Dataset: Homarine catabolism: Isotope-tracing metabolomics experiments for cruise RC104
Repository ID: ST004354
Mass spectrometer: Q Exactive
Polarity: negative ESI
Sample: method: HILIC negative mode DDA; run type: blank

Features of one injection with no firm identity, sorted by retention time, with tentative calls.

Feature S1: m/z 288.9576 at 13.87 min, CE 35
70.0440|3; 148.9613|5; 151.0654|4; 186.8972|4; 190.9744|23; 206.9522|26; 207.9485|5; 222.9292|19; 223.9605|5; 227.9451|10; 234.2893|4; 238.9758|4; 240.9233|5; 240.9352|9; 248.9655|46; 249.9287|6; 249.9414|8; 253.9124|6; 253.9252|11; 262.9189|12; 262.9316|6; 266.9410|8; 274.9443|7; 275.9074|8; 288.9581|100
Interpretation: Likely inorganic or metal-containing ion. Confidence 0.80.

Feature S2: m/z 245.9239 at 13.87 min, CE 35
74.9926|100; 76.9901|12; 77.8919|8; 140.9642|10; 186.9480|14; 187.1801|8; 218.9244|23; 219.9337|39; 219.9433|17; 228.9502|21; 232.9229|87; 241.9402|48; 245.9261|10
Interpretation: Likely inorganic or metal-containing ion. Confidence 0.65.

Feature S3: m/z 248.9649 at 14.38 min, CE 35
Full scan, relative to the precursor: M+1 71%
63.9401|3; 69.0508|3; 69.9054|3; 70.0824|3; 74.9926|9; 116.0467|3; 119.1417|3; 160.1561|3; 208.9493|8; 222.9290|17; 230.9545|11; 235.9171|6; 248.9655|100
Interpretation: Likely inorganic or metal-containing ion. Confidence 0.80.

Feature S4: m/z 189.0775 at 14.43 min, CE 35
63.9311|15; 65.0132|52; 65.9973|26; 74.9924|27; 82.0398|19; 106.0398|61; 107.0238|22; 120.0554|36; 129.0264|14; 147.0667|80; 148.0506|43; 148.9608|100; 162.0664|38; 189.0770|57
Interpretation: Losses from the precursor: HCN to 162.0664, C2H2O to 147.0667. By mass alone: 147.0667 C6H11O4-.

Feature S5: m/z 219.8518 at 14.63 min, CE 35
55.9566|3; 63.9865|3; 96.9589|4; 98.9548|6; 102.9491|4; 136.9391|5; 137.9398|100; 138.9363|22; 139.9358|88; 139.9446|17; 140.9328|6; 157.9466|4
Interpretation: Likely inorganic or metal-containing ion. Confidence 0.65.

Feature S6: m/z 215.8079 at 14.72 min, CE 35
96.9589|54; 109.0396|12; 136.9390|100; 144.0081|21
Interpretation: Likely inorganic or metal-containing ion. Confidence 0.80. The spectrum may be mixed.

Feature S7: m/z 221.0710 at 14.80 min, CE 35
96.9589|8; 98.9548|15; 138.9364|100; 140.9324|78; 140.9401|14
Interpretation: Likely iron adduct ion: FeC5H17N4O2-. Confidence 0.74. The spectrum may be mixed.

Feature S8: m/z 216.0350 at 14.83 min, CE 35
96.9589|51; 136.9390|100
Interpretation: Likely inorganic or metal-containing ion. Confidence 0.65.

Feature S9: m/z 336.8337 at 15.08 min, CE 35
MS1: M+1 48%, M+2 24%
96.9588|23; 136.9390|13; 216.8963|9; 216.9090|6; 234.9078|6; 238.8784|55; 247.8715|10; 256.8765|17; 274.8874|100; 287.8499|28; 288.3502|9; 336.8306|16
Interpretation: Likely inorganic or metal-containing ion. Confidence 0.80.

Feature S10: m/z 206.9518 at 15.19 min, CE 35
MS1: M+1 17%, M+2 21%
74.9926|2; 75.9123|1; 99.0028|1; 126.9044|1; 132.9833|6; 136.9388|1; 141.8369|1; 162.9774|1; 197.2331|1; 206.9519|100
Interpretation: Likely inorganic or metal-containing ion. This scan alone may not settle the call. Confidence 0.78.

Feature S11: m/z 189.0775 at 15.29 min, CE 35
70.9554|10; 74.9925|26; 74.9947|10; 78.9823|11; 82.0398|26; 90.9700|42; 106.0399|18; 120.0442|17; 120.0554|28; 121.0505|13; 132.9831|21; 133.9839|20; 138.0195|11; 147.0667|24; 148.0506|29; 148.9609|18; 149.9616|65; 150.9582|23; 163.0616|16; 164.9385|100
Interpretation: Losses from the precursor: C2H2O to 147.0667. By mass alone: 163.0616 C6H11O5-, 147.0667 C6H11O4-.

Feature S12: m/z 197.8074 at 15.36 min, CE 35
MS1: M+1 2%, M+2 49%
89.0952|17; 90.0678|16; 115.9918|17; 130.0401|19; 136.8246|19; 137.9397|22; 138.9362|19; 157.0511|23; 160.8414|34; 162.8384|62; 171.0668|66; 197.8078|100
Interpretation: Unknown.

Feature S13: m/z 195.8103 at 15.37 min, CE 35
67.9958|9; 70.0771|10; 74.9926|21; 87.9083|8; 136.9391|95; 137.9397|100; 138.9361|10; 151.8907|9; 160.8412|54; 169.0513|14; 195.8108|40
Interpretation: Likely inorganic or metal-containing ion. Confidence 0.65.

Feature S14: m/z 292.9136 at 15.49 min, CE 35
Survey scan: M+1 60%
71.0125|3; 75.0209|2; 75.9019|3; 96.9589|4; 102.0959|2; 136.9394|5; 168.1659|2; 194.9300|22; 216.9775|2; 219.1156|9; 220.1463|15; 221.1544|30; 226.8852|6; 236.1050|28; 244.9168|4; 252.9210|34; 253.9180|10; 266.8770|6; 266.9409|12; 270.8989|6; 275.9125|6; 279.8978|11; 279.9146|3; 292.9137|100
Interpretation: Likely inorganic or metal-containing ion. Confidence 0.80.

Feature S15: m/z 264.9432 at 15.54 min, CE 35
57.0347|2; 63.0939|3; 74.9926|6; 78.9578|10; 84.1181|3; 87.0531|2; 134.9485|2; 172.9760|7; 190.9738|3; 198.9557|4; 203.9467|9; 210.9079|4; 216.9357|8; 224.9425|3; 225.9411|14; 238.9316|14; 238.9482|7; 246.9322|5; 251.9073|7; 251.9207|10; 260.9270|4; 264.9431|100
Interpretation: Likely inorganic or metal-containing ion. Confidence 0.80.

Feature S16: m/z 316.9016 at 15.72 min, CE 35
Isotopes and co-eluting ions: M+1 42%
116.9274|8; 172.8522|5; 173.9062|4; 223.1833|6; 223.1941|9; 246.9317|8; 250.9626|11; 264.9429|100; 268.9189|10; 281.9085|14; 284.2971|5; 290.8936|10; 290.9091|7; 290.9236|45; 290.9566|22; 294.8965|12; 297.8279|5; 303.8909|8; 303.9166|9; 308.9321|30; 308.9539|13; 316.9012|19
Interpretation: Likely inorganic or metal-containing ion. Confidence 0.80.
